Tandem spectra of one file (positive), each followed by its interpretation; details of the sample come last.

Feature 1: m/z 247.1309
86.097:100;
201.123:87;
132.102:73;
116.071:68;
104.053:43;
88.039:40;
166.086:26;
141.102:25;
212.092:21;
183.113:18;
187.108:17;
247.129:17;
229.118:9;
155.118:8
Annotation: By mass alone: 155.118 C8H15N2O+, 141.102 C7H13N2O+, 132.102 C6H14NO2+, 88.039 C3H6NO2+, 86.097 C5H12N+. Commonly read as 86.097 (leucine or isoleucine immonium), though other structures fit. Formula: undetermined. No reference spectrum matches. RT 42 s.

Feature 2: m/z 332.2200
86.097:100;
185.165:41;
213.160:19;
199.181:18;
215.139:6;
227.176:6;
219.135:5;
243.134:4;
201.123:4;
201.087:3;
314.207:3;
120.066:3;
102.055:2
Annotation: [M+H]+ of C15H29N3O5; a weak lead is Leu-Val-Thr, CC(C)CC(N)C(=O)NC(C(=O)NC(C(=O)O)C(C)O)C(C)C or something close to it. Class: Polypeptides. RT 55 s.
Fragment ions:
- 243.134 C11H19N2O4+ (loss of C4H11NO)
- 227.176 C12H23N2O2+
- 219.135 C9H19N2O4+
- 215.139 C10H19N2O3+
- 213.160 C11H21N2O2+
- 201.123 C9H17N2O3+
- 199.181 C11H23N2O+
- 185.165 C10H21N2O+
- 86.097 C5H12N+
Ranked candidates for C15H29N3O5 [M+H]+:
- Leu-Val-Thr, CC(C)CC(N)C(=O)NC(C(=O)NC(C(=O)O)C(C)O)C(C)C: 0.09
- Val-Leu-Thr, CC(C)CC(NC(=O)C(N)C(C)C)C(=O)NC(C(=O)O)C(C)O: 0.05
- Ile-Val-Thr, CCC(C)C(N)C(=O)NC(C(=O)NC(C(=O)O)C(C)O)C(C)C: 0.04
- something else: 0.82

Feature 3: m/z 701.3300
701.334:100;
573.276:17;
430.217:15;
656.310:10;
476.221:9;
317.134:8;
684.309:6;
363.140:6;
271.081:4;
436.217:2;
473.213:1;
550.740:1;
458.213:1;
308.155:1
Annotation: Neutral losses: CH3NO to 656.310. Ranked ion formulas (unconfirmed): C40H44F3N4O4+, score 0.52. Top candidate: [M+H]+ of C40H43F3N4O4. Assuming C40H44F3N4O4+: fragments: 656.310 C39H41F3N3O3+, 573.276 C37H37N2O4+, 308.155 C19H19FN3+, 271.081 C11H10F3N4O+. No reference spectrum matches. RT 65 s.

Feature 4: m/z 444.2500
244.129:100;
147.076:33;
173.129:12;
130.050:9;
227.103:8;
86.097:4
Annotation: Ranked ion formulas (unconfirmed): C24H34N3O5+, score 0.76. Top candidate: [M+H]+ of C24H33N3O5. Assuming C24H34N3O5+: assigned ions: 244.129 C10H18N3O4+, 227.103 C10H15N2O4+, 173.129 C8H17N2O2+, 147.076 C5H11N2O3+, 130.050 C5H8NO3+. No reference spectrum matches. RT 66 s.

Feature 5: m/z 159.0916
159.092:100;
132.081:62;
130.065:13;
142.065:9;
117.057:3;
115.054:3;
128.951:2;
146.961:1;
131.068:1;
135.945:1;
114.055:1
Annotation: Likely formula C10H10N2 ([M+H]+, ion C10H11N2+). RT 67 s.
Fragment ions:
- 159.092 C10H11N2+ precursor
- 142.065 C10H8N+ (loss of NH3)
- 132.081 C9H10N+ (loss of HCN)
- 130.065 C9H8N+ (loss of CH3N)
- 115.054 C9H7+ (loss of CH4N2)
Ranked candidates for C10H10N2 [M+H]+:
- 1,2,3,4-tetrahydropyrrolo[2,3-b]indole, c1ccc2c3c([nH]c2c1)NCC3: 0.15
- something else: 0.85

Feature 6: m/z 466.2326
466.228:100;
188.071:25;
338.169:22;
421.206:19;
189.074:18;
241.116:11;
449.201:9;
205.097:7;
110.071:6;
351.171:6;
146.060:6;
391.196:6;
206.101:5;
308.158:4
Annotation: By mass alone: 110.071 C5H8N3+. Commonly read as 110.071 (histidine immonium), though other structures fit. Formula: undetermined. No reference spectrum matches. RT 68 s.

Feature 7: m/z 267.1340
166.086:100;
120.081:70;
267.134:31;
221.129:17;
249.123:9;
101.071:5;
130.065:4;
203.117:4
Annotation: Likely H-Thr-Phe-OH, CC(O)C(N)C(=O)NC(Cc1ccccc1)C(=O)O or a close isomer (C13H18N2O4, [M+H]+). Class: Carboxylic acids and derivatives. RT 69 s.
Fragment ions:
- 267.134 C13H19N2O4+ precursor
- 249.123 C13H17N2O3+ (loss of H2O)
- 221.129 C12H17N2O2+ (loss of CH2O2)
- 203.117 C12H15N2O+ (loss of CH2O2 + H2O)
- 166.086 C9H12NO2+
- 130.065 C9H8N+
- 120.081 C8H10N+
- 101.071 C4H9N2O+
Ranked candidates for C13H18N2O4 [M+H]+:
- H-Thr-Phe-OH, CC(O)C(N)C(=O)NC(Cc1ccccc1)C(=O)O: 0.86
- something else: 0.14

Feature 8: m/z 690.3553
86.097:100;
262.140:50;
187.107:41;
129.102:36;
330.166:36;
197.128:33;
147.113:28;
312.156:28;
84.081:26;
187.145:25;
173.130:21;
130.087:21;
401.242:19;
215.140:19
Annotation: By mass alone: 147.113 C6H15N2O2+, 130.087 C6H12NO2+, 129.102 C6H13N2O+, 86.097 C5H12N+, 84.081 C5H10N+. Commonly read as 86.097 (leucine or isoleucine immonium), 84.081 (lysine or pipecolate immonium), though other structures fit. Formula: undetermined. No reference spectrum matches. RT 69 s.

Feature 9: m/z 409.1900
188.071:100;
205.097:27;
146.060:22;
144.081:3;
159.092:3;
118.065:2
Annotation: Ranked ion formulas (unconfirmed): C19H29N4O4S+, score 0.09. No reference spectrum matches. RT 70 s.

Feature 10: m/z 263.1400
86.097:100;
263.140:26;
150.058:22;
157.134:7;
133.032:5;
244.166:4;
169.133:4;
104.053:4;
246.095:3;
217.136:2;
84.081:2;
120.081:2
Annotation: By mass alone: 157.134 C8H17N2O+, 86.097 C5H12N+. Commonly read as 86.097 (leucine or isoleucine immonium), though other structures fit. Ranked ion formulas (unconfirmed): C14H19N2O3+, score 0.22. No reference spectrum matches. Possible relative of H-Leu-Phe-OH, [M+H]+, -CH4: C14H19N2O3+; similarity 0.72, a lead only. RT 81 s.

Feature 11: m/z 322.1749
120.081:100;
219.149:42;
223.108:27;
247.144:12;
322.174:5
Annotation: Likely Val-Phe-Gly, CC(C)C(N)C(=O)NC(Cc1ccccc1)C(=O)NCC(=O)O or a close isomer (C16H23N3O4, [M+H]+). Class: Polypeptides. RT 84 s.
Fragment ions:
- 322.174 C16H24N3O4+ precursor
- 247.144 C14H19N2O2+ (loss of C2H5NO2)
- 223.108 C11H15N2O3+ (loss of C5H9NO)
- 219.149 C13H19N2O+
- 120.081 C8H10N+
Ranked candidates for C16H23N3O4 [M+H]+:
- Val-Phe-Gly, CC(C)C(N)C(=O)NC(Cc1ccccc1)C(=O)NCC(=O)O: 0.78
- something else: 0.22

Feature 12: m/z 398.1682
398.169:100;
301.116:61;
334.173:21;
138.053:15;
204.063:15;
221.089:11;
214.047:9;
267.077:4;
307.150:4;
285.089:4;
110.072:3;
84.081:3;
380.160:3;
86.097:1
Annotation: [M+Na]+ of C19H25N3O5; a weak lead is Pro-Tyr-Pro, O=C(NC(Cc1ccc(O)cc1)C(=O)N1CCCC1C(=O)O)C1CCCN1 or something close to it. Another ion of the same compound would help confirm this. RT 87 s.
Fragment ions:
- 398.169 C19H25N3NaO5+ precursor
- 301.116 C14H18N2NaO4+ (loss of C5H7NO)
- 214.047 C10H9NNaO3+
- 204.063 C9H11NNaO3+
- 138.053 C5H9NNaO2+
- 110.072 C5H8N3+
- 84.081 C5H10N+

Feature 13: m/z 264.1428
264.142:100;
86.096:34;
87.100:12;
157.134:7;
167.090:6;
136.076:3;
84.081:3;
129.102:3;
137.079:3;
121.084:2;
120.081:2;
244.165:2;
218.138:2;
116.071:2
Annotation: By mass alone: 157.134 C8H17N2O+, 136.076 C8H10NO+, 129.102 C6H13N2O+, 120.081 C8H10N+, 86.096 C5H12N+, 84.081 C5H10N+. Commonly read as 86.096 (leucine or isoleucine immonium), though other structures fit. Formula: undetermined. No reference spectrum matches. RT 87 s.

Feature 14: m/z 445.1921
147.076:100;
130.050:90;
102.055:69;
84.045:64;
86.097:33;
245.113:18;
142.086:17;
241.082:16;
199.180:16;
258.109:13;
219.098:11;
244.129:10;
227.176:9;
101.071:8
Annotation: Reads as magnesium adduct ion (MgC16H36NO9Cl+). RT 90 s.

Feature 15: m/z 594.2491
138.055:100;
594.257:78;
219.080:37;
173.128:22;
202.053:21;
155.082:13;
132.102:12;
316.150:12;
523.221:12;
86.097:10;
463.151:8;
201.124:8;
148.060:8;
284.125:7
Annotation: By mass alone: 173.128 C8H17N2O2+, 155.082 C7H11N2O2+, 148.060 C5H10NO4+, 138.055 C7H8NO2+, 132.102 C6H14NO2+, 86.097 C5H12N+. Formula: undetermined. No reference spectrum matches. RT 91 s.

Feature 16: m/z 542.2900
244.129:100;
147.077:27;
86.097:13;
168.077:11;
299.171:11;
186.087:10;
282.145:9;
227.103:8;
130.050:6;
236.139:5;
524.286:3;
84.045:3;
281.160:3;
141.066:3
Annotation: By mass alone: 168.077 C7H10N3O2+, 147.077 C5H11N2O3+, 130.050 C5H8NO3+, 86.097 C5H12N+. Ranked ion formulas (unconfirmed): C26H44N3O7S+, score 0.33. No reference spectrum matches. RT 92 s.

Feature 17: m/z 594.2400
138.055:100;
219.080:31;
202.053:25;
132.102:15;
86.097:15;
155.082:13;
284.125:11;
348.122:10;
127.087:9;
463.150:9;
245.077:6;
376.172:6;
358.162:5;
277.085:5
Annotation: By mass alone: 155.082 C7H11N2O2+, 138.055 C7H8NO2+, 132.102 C6H14NO2+, 127.087 C6H11N2O+, 86.097 C5H12N+. Commonly read as 86.097 (leucine or isoleucine immonium), though other structures fit. Formula: undetermined. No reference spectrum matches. RT 94 s.

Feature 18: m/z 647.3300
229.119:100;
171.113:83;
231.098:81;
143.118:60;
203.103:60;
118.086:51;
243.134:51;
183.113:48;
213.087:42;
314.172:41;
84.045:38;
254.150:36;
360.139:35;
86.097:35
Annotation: By mass alone: 171.113 C8H15N2O2+, 143.118 C7H15N2O+, 118.086 C5H12NO2+, 86.097 C5H12N+, 84.045 C4H6NO+. Commonly read as 86.097 (leucine or isoleucine immonium), 84.045 (glutamate or glutamine fragment), though other structures fit. Ranked ion formulas (unconfirmed): C30H52N2O11P+, score 0.09. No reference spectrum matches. RT 95 s.

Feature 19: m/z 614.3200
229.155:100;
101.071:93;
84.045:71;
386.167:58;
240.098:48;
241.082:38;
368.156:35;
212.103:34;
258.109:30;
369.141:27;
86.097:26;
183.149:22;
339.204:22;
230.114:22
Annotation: By mass alone: 101.071 C4H9N2O+, 86.097 C5H12N+, 84.045 C4H6NO+. Commonly read as 86.097 (leucine or isoleucine immonium), 84.045 (glutamate or glutamine fragment), though other structures fit. Ranked ion formulas (unconfirmed): C31H44N5O8+, score 0.12. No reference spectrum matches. RT 96 s.

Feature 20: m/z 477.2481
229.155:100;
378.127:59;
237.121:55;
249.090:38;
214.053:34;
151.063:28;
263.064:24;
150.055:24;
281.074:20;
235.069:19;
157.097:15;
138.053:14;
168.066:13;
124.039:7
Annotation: Ion formula probably C22H38KN4O5+. Another ion of the same compound would help confirm this. RT 99 s.
Fragment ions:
- 249.090 C17H13O2+
- 235.069 C6H16KN2O5+
- 229.155 C11H21N2O3+
- 168.066 C8H10NO3+
- 157.097 C7H13N2O2+
- 151.063 C6H12KN2+
- 150.055 C8H8NO2+
- 124.039 C6H6NO2+

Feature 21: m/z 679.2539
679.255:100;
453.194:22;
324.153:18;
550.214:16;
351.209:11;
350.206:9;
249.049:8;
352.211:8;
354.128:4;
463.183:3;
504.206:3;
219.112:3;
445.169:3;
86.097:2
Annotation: Ion formula probably C27H40N6NaO13+. RT 107 s.
Fragment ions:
- 679.255 C27H40N6NaO13+ precursor
- 350.206 C16H29N3NaO4+
- 219.112 C10H13N5O+•
- 86.097 C5H12N+

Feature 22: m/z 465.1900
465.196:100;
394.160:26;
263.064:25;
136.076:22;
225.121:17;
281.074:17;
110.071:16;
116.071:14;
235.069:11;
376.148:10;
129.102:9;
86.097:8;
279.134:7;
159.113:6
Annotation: By mass alone: 159.113 C7H15N2O2+, 136.076 C8H10NO+, 129.102 C6H13N2O+, 116.071 C5H10NO2+, 110.071 C5H8N3+, 86.097 C5H12N+. Commonly read as 136.076 (tyrosine immonium), 110.071 (histidine immonium), 86.097 (leucine or isoleucine immonium), though other structures fit. Formula: undetermined. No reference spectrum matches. RT 112 s.

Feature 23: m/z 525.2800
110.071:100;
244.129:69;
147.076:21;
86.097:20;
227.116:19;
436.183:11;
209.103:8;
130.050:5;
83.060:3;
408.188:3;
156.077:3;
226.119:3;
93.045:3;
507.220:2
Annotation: By mass alone: 147.076 C5H11N2O3+, 110.071 C5H8N3+, 86.097 C5H12N+. Commonly read as 110.071 (histidine immonium), 86.097 (leucine or isoleucine immonium), though other structures fit. Formula: undetermined. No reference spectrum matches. RT 118 s.

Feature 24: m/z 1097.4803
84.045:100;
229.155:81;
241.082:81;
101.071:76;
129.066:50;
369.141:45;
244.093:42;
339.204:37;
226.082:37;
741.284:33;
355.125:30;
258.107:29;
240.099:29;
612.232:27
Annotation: By mass alone: 129.066 C5H9N2O2+, 101.071 C4H9N2O+, 84.045 C4H6NO+. Commonly read as 84.045 (glutamate or glutamine fragment), though other structures fit. Formula: undetermined. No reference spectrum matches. RT 118 s.

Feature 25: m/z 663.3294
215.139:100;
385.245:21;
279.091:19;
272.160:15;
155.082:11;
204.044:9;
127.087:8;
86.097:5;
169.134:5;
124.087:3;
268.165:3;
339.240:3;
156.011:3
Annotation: Ion formula probably C29H44N9O9+. What was isolated is the M+1 isotope of that ion. RT 119 s.

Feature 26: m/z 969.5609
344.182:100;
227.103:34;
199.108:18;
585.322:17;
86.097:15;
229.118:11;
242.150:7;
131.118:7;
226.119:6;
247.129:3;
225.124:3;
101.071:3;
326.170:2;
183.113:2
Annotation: By mass alone: 131.118 C6H15N2O+, 86.097 C5H12N+. Formula: undetermined. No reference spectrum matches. RT 120 s.

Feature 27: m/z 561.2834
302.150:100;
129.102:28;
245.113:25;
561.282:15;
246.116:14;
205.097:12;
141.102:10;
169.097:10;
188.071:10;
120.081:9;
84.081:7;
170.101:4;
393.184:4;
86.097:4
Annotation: Likely formula C27H40N6O5S ([M+H]+, ion C27H41N6O5S+). RT 128 s.
Fragment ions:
- 561.282 C27H41N6O5S+ precursor
- 246.116 C11H20NO3S+
- 245.113 C10H17N2O5+
- 205.097 C11H13N2O2+
- 188.071 C11H10NO2+
- 169.097 C8H13N2O2+
- 141.102 C7H13N2O+
- 129.102 C6H13N2O+
- 120.081 C8H10N+
- 84.081 C5H10N+
Ranked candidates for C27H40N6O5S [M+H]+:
- CSCCC(N)C(=O)NC(CCCCN)C(=O)N1CCCC1C(=O)NC(Cc1c[nH]c2ccccc12)C(=O)O (in silico): 0.16
- something else: 0.84

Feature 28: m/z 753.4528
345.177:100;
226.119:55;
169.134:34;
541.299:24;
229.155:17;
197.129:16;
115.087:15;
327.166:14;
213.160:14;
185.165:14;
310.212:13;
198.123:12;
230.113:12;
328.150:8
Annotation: Likely formula C35H60N8O10 ([M+H]+, ion C35H61N8O10+). RT 136 s.
Fragment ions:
- 541.299 C24H41N6O8+
- 328.150 C14H22N3O6+
- 310.212 C16H28N3O3+
- 230.113 C9H16N3O4+
- 229.155 C11H21N2O3+
- 226.119 C10H16N3O3+
- 213.160 C11H21N2O2+
- 198.123 C9H16N3O2+
- 197.129 C10H17N2O2+
- 185.165 C10H21N2O+
- 169.134 C9H17N2O+
- 115.087 C5H11N2O+
Ranked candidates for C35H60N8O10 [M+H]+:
- CC(C)CC(NC(=O)C(N)C(C)C)C(=O)N1CCCC1C(=O)NC(C(=O)N1CCCC1C(=O)NC(CCC(N)=O)C(=O)NC(C(=O)O)C(C)O)C(C)C (in silico): 0.06
- CCC(C)C(NC(=O)C(N)C(C)C)C(=O)N1CCCC1C(=O)NC(C(=O)N1CCCC1C(=O)NC(CCC(N)=O)C(=O)NC(C(=O)O)C(C)O)C(C)C (in silico): 0.04
- something else: 0.90

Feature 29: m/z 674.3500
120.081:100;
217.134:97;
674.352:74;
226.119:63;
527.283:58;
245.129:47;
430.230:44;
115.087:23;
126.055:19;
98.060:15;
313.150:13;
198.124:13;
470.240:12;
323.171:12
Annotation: Likely CC(C)C(NC(=O)C(CO)NC(=O)C(CCC(N)=O)NC(=O)C1CCCN1C(=O)C1CCCN1C(=O)C(N)Cc1ccccc1)C(=O)O or a close isomer (C32H47N7O9, [M+H]+). Class: Polypeptides. RT 144 s.
Fragment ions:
- 674.352 C32H48N7O9+ precursor
- 527.283 C23H39N6O8+
- 430.230 C18H32N5O7+
- 245.129 C14H17N2O2+
- 226.119 C10H16N3O3+
- 217.134 C13H17N2O+
- 198.124 C9H16N3O2+
- 126.055 C6H8NO2+
- 120.081 C8H10N+
- 115.087 C5H11N2O+
- 98.060 C5H8NO+
Ranked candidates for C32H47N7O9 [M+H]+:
- CC(C)C(NC(=O)C(CO)NC(=O)C(CCC(N)=O)NC(=O)C1CCCN1C(=O)C1CCCN1C(=O)C(N)Cc1ccccc1)C(=O)O: 0.75
- something else: 0.25

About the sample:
Listed for the study as a whole: Pseudomonas, Bacillus
MS platform: Q Exactive
Medium: LB
Time: 24 hours
Project: Pseud Bac timecourse
